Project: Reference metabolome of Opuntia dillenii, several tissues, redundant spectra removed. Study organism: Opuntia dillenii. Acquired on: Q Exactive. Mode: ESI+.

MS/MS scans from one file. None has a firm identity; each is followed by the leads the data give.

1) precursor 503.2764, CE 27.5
55.0551 = 8 = C4H7+ | 67.0550 = 13 = C5H7+ |
69.0707 = 11 = C5H9+ | 79.0549 = 9 = C6H7+ |
81.0705 = 18 = C6H9+ | 93.0704 = 13 = C7H9+ |
95.0859 = 18 = C7H11+ | 98.9846 = 76 = H4O4P+ |
105.0701 = 11 = C8H9+ | 107.0859 = 12 = C8H11+ |
109.0651 = 18 = C7H9O+ | 109.1013 = 7 = C8H13+ |
119.0857 = 11 = C9H11+ | 121.1012 = 8 = C9H13+ |
123.0806 = 35 = C8H11O+ | 133.1013 = 10 = C10H13+ |
135.0804 = 22 = C9H11O+ | 145.1015 = 7 = C11H13+ |
173.0211 = 13 = C3H10O6P+ | 175.1479 = 7 = C13H19+ |
177.1271 = 7 = C12H17O+ | 179.1430 = 50 = C12H19O+ |
205.1587 = 9 = C14H21O+ | 303.2675 = 9 |
331.2629 = 100 = C22H35O2+ | 349.2731 = 16 = C22H37O3+ |
405.2996 = 53 = C25H41O4+ | 503.2763 = 22 = C25H44O8P+ (precursor)
Ion formula probably C25H44O8P+. (p = 0.56)

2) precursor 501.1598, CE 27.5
57.0343 = 1 | 61.0291 = 2 |
69.0342 = 8 = C4H5O+ | 70.0658 = 1 |
73.0292 = 1 | 81.0342 = 3 |
85.0290 = 14 = C4H5O2+ | 89.0390 = 4 |
97.0289 = 5 = C5H5O2+ | 109.0288 = 2 |
117.0337 = 14 = C8H5O+ | 127.0390 = 5 = C6H7O3+ |
145.0283 = 40 = C9H5O2+ | 145.0493 = 2 |
149.0597 = 4 = C9H9O2+ | 177.0545 = 100 = C10H9O3+ |
195.0654 = 3 | 234.9898 = 1 |
277.0008 = 2 | 321.0972 = 2 |
339.1074 = 16 = C16H19O8+
Likely formula C22H30O14 ([M+H-H2O]+, ion C22H29O13+). (p = 0.84).
Possible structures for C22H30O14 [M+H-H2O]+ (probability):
Sibiricose A5, COc1cc(C=CC(=O)OC2C(O)C(CO)OC2(CO)OC2OC(CO)C(O)C(O)C2O)ccc1O, p=0.08
Arillatose B, COc1cc(C=CC(=O)OCC2OC(OC3(CO)OC(CO)C(O)C3O)C(O)C(O)C2O)ccc1O, p=0.06
something else, p=0.86

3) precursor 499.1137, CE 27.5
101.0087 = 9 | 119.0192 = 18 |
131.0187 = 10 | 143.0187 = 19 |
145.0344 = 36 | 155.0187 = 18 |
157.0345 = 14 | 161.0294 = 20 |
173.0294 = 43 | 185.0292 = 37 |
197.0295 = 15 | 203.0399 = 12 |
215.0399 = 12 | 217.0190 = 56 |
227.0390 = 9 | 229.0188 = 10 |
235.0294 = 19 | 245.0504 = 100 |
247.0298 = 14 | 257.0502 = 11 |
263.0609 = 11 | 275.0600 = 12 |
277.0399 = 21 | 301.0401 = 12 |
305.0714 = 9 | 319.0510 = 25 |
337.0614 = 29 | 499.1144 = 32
Precursor loses C6H10O5 to 337.0614, C6H12O6 to 319.0510.

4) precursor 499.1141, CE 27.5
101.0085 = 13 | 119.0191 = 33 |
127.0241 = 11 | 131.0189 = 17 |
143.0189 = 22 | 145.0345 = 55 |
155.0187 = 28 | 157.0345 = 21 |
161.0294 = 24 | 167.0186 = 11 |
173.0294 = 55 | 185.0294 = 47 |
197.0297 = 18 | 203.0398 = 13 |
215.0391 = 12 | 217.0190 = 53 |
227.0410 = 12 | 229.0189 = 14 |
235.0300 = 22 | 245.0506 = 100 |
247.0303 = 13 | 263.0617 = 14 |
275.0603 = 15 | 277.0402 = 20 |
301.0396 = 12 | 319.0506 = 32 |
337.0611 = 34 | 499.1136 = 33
Precursor loses C6H10O5 to 337.0611, C6H12O6 to 319.0506. Tentative formulas, best first: C22H24N2NaO8S+ (91% of fragment height).

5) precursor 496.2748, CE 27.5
53.0393 = 2 | 55.0550 = 1 |
57.0342 = 2 | 57.0707 = 3 |
61.0293 = 4 | 67.0550 = 5 = C5H7+ |
69.0342 = 6 = C4H5O+ | 69.0705 = 4 |
73.0291 = 1 | 79.0548 = 8 = C6H7+ |
81.0340 = 3 | 81.0705 = 100 = C6H9+ |
85.0290 = 50 = C4H5O2+ | 91.0396 = 3 |
91.0547 = 1 | 93.0704 = 2 |
95.0860 = 23 = C7H11+ | 97.0288 = 11 = C5H5O2+ |
99.0445 = 2 | 109.0287 = 3 |
109.1015 = 2 | 127.0390 = 14 = C6H7O3+ |
137.1324 = 27 = C10H17+ | 145.0495 = 29 = C6H9O4+ |
155.1427 = 1 | 163.0600 = 12 = C6H11O5+ |
301.1078 = 2 | 325.1125 = 2
[M+NH4]+ of C22H38O11; a weak lead is Jasminoside N, CC(C)=CCCC(C)=CCOC1OC(COC2OC(CO)C(O)C(O)C2O)C(O)C(O)C1O or something close to it. Likely class: Prenol lipids. (p = 0.51).
Possible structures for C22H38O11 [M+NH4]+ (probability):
Jasminoside N, CC(C)=CCCC(C)=CCOC1OC(COC2OC(CO)C(O)C(O)C2O)C(O)C(O)C1O, p=0.12
C=CC(C)(CCC=C(C)C)OC1OC(CO)C(OC2OC(CO)C(O)C(O)C2O)C(O)C1O, p=0.09
CC(C)=CCCC(C)=CCOC1OC(CO)C(OC2OC(CO)C(O)C(O)C2O)C(O)C1O, p=0.06
C=CC(C)(CCC=C(C)C)OC1OC(COC2OC(CO)C(O)C(O)C2O)C(O)C(O)C1O (in silico), p=0.03
something else, p=0.70

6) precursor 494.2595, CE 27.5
69.0341 = 20 = C4H5O+ | 70.0659 = 12 |
81.0706 = 14 = C6H9+ | 85.0290 = 71 = C4H5O2+ |
86.0971 = 12 | 91.0544 = 17 = C7H7+ |
93.0703 = 56 = C7H9+ | 95.0859 = 17 = C7H11+ |
97.0287 = 18 = C5H5O2+ | 105.0702 = 12 = C8H9+ |
107.0858 = 100 = C8H11+ | 109.0286 = 11 = C6H5O2+ |
119.0857 = 21 = C9H11+ | 121.0285 = 19 = C7H5O2+ |
121.1013 = 44 = C9H13+ | 123.1170 = 54 = C9H15+ |
127.0390 = 24 = C6H7O3+ | 133.1012 = 24 = C10H13+ |
135.1167 = 64 = C10H15+ | 137.1325 = 14 = C10H17+ |
145.0495 = 20 = C6H9O4+ | 175.1479 = 36 = C13H19+ |
193.1588 = 30 = C13H21O+ | 211.1689 = 42 = C13H23O2+ |
229.1797 = 69 = C13H25O3+ | 317.0609 = 14 |
331.0796 = 12 | 332.0840 = 38
Ion formula probably C22H40NO11+. (p = 0.82)

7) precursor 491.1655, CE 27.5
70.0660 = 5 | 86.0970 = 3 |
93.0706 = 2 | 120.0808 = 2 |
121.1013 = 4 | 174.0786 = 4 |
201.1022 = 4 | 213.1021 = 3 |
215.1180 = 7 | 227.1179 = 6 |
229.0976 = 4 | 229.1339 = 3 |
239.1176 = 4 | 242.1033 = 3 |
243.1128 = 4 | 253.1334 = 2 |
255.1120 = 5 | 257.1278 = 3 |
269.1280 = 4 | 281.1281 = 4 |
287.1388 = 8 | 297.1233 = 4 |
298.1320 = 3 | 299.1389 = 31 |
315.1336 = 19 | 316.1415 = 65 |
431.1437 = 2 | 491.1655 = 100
Likely metal adduct ion. (p = 0.52)

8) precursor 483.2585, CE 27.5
55.0550 = 79 = C4H7+ | 57.0344 = 26 = C3H5O+ |
67.0550 = 100 = C5H7+ | 69.0706 = 33 = C5H9+ |
79.0549 = 81 = C6H7+ | 81.0706 = 75 = C6H9+ |
83.0861 = 84 = C6H11+ | 91.0548 = 73 = C7H7+ |
93.0703 = 69 = C7H9+ | 95.0496 = 46 = C6H7O+ |
95.0860 = 56 = C7H11+ | 105.0701 = 60 = C8H9+ |
107.0493 = 38 = C7H7O+ | 107.0859 = 52 = C8H11+ |
109.1017 = 28 = C8H13+ | 119.0857 = 65 = C9H11+ |
121.1011 = 32 = C9H13+ | 131.0856 = 32 = C10H11+ |
133.1012 = 46 = C10H13+ | 145.1010 = 44 = C11H13+ |
147.1166 = 32 = C11H15+ | 149.0961 = 55 = C10H13O+ |
163.1118 = 66 = C11H15O+ | 239.1794 = 24 = C18H23+ |
257.1904 = 26 = C18H25O+ | 275.2002 = 84 = C18H27O2+ |
349.2378 = 33 = C21H33O4+ | 483.2600 = 33 = C25H39O9+ (precursor)
Ion formula probably C25H39O9+. (p = 0.81)
